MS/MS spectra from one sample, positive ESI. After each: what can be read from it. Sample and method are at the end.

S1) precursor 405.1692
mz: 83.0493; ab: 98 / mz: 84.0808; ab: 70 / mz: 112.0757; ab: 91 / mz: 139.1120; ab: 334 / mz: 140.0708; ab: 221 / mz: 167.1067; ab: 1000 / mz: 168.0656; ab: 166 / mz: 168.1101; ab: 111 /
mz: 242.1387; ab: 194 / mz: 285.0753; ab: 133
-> Low-mass fragments fit 168.0656 C8H10NO3+, 140.0708 C7H10NO2+, 139.1120 C9H15O+, 112.0757 C6H10NO+, 84.0808 C5H10N+, 83.0493 C5H7O+. Candidate ion formulas, none certain: C17H29N2O7S+ 0.20. RT = 160 s

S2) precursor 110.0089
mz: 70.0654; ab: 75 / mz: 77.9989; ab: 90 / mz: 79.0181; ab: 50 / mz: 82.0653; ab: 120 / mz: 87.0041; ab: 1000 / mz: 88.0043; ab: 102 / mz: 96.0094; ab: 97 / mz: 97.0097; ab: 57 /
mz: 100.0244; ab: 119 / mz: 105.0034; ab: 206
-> Likely magnesium adduct ion: MgC3H4NO2+. RT = 154 s

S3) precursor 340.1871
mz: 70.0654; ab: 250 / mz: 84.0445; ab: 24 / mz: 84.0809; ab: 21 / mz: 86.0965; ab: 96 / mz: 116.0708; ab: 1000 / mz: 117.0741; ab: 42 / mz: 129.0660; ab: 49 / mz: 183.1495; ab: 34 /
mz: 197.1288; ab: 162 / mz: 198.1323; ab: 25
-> [M+H]+ of C16H25N3O5; a weak lead is CCC(C)C(NC(=O)C1CCC(=O)N1)C(=O)N1CCCC1C(=O)O or something close to it. RT = 157 s.
Annotated peaks: 70.0654 C4H8N+ | 86.0965 C5H12N+ | 116.0708 C5H10NO2+ | 129.0660 C5H9N2O2+ | 197.1288 C10H17N2O2+
Possible structures for C16H25N3O5 [M+H]+ (probability): CCC(C)C(NC(=O)C1CCC(=O)N1)C(=O)N1CCCC1C(=O)O, p=0.60 | CC(C)CC(NC(=O)C1CCC(=O)N1)C(=O)N1CCCC1C(=O)O, p=0.11 | not listed, p=0.29

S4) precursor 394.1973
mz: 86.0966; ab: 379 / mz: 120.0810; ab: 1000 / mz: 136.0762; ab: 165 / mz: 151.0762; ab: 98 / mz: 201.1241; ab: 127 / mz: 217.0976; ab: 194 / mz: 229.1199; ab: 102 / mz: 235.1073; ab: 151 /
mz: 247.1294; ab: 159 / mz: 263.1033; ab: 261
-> Likely formula C19H27N3O6 ([M+H]+, ion C19H28N3O6+). Class: Polypeptides. RT = 154 s.
Annotated peaks: 86.0966 C5H12N+ | 120.0810 C8H10N+ | 136.0762 C8H10NO+ | 151.0762 C9H11O2+ | 201.1241 C9H17N2O3+ | 217.0976 C12H13N2O2+ | 235.1073 C12H15N2O3+ | 247.1294 C10H19N2O5+ | 263.1033 C13H15N2O4+
Possible structures for C19H27N3O6 [M+H]+ (probability): Phe-Asp-Ile, CCC(C)C(NC(=O)C(CC(=O)O)NC(=O)C(N)Cc1ccccc1)C(=O)O, p=0.19 | Phe-Asp-Leu, CC(C)CC(NC(=O)C(CC(=O)O)NC(=O)C(N)Cc1ccccc1)C(=O)O, p=0.13 | not listed, p=0.68

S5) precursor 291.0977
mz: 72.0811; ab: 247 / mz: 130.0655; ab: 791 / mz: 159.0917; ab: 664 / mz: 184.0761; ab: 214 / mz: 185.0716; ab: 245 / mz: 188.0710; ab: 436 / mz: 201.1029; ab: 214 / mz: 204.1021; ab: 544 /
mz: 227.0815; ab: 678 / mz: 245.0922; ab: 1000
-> [M+H]+ of C14H14N2O5; best candidate, uncertain: Malonyltryptophan, O=C(O)CC(=O)NC(Cc1c[nH]c2ccccc12)C(=O)O. Class: Carboxylic acids and derivatives. RT = 167 s.
Annotated peaks: 72.0811 C4H10N+ | 130.0655 C9H8N+ | 159.0917 C10H11N2+ | 184.0761 C12H10NO+ | 185.0716 C11H9N2O+ | 188.0710 C11H10NO2+ | 201.1029 C12H13N2O+ | 204.1021 C12H14NO2+ | 227.0815 C13H11N2O2+ | 245.0922 C13H13N2O3+
Possible structures for C14H14N2O5 [M+H]+ (probability): Malonyltryptophan, O=C(O)CC(=O)NC(Cc1c[nH]c2ccccc12)C(=O)O, p=0.67 | not listed, p=0.33

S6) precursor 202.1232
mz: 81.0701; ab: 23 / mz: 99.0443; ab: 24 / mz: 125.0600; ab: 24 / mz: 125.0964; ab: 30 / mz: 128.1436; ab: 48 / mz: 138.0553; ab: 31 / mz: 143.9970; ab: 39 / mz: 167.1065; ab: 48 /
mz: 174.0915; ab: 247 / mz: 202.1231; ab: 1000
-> The ion is C13H16NO+. This scan alone may not settle the call. RT = 165 s.
Annotated peaks: 81.0701 C6H9+ | 125.0964 C8H13O+ | 174.0915 C11H12NO+ | 202.1231 C13H16NO+ precursor
Possible structures (probability): 6-ethoxy-2,4-dimethylquinoline, CCOc1ccc2nc(C)cc(C)c2c1 as [M+H]+, p=0.28 | 6-ethoxy-1,2-dimethylquinolin-1-ium, CCOc1ccc2c(ccc(C)[n+]2C)c1 as [M]+, p=0.03 | not listed, p=0.69

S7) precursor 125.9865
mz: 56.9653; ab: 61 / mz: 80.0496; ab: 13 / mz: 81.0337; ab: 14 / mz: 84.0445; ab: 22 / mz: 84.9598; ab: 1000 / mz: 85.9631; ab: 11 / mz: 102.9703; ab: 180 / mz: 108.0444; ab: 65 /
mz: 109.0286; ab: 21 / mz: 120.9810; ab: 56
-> Likely calcium adduct ion: CaC3H4NO2+. RT = 158 s

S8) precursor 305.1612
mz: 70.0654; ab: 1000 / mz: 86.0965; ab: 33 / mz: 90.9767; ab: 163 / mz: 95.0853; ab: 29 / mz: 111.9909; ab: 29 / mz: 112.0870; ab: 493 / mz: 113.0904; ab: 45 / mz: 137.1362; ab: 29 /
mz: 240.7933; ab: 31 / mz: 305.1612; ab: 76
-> Candidate ion formulas, none certain: C15H21N4O3+ 0.66. Top candidate: [M+H]+ of C15H20N4O3. Under C15H21N4O3+: fragments: 112.0870 C5H10N3+, 70.0654 C4H8N+. RT = 157 s

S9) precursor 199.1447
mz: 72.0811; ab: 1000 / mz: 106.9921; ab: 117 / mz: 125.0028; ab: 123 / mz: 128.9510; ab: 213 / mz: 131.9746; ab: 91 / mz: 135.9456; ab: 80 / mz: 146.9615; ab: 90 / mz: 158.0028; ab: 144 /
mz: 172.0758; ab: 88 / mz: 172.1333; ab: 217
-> Tentative composition C10H19N2O2+. RT = 161 s.
Annotated peaks: 72.0811 C4H10N+ | 172.1333 C9H18NO2+

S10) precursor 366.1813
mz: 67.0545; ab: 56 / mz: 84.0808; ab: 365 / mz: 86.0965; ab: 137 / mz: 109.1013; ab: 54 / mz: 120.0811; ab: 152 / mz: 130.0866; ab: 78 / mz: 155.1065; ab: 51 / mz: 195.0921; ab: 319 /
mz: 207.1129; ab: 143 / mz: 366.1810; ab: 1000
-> Tentative composition C21H24N3O3+. RT = 160 s.
Annotated peaks: 67.0545 C5H7+ | 84.0808 C5H10N+ | 86.0965 C5H12N+ | 109.1013 C8H13+ | 120.0811 C8H10N+ | 130.0866 C6H12NO2+ | 155.1065 C9H15O2+ | 195.0921 C13H11N2+ | 207.1129 C11H15N2O2+ | 366.1810 C21H24N3O3+ precursor
Possible structures for C21H23N3O3 [M+H]+ (probability): CC(=O)NC(CCCCNc1c2ccccc2nc2ccccc12)C(=O)O (in silico), p=0.12 | not listed, p=0.88

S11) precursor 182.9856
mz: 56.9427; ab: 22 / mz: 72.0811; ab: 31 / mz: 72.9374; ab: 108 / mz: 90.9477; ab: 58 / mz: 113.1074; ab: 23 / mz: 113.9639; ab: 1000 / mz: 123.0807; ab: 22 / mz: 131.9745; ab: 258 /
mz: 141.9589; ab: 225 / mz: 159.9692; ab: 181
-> Likely inorganic or metal-containing ion. RT = 163 s

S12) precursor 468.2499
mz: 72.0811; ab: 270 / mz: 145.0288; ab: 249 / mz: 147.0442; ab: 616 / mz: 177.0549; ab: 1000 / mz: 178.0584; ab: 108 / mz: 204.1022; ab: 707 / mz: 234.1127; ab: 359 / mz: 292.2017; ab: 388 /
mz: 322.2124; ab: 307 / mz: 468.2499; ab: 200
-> [M+H]+ of C26H33N3O5; a weak lead is COc1cc(C=CC(=O)NCCCCNCCCNC(=O)C=Cc2ccc(O)cc2)ccc1O or something close to it. RT = 168 s.
Annotated peaks: 72.0811 C4H10N+ | 145.0288 C9H5O2+ | 147.0442 C9H7O2+ | 177.0549 C10H9O3+ | 204.1022 C12H14NO2+ | 234.1127 C13H16NO3+ | 292.2017 C16H26N3O2+ | 322.2124 C17H28N3O3+ | 468.2499 C26H34N3O5+ precursor
Possible structures for C26H33N3O5 [M+H]+ (probability): COc1cc(C=CC(=O)NCCCN(CCCCN)C(=O)C=Cc2ccc(O)cc2)ccc1O, p=0.22 | COc1cc(C=CC(=O)N(CCCCN)CCCNC(=O)C=Cc2ccc(O)cc2)ccc1O, p=0.21 | COc1cc(C=CC(=O)N(CCCN)CCCCNC(=O)C=Cc2ccc(O)cc2)ccc1O, p=0.05 | COc1cc(C=CC(=O)NCCCCNCCCNC(=O)C=Cc2ccc(O)cc2)ccc1O, p=0.03 | not listed, p=0.49

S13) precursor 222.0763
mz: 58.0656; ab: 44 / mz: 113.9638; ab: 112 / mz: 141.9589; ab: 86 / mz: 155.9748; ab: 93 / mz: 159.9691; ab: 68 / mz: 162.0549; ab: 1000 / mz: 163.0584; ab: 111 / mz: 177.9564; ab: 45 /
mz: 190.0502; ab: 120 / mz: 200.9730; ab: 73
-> Likely formula C11H11NO4 ([M+H]+, ion C11H12NO4+). RT = 161 s.
Annotated peaks: 58.0656 C3H8N+ | 162.0549 C9H8NO2+ | 190.0502 C10H8NO3+

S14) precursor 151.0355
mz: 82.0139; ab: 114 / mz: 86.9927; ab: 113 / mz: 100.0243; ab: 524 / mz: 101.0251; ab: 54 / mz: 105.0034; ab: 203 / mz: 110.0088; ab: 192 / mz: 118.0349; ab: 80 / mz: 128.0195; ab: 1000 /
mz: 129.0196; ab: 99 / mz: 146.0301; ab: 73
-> Likely magnesium adduct ion: MgC5H7N2O2+. RT = 162 s

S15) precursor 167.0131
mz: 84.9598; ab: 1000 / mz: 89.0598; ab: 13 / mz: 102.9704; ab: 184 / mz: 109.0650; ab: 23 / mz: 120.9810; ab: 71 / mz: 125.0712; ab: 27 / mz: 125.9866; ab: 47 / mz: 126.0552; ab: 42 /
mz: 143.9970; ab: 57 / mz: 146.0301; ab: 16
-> Likely inorganic or metal-containing ion. RT = 156 s

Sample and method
Sample origin: Mus musculus
Acquired on: Q Exactive
Study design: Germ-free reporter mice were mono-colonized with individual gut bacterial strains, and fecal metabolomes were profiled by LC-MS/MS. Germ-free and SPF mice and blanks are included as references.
Material: feces
Treatment: mono-colonized with Neisseria mucosa
Title: Mono-Colonized GF Reporter Mice
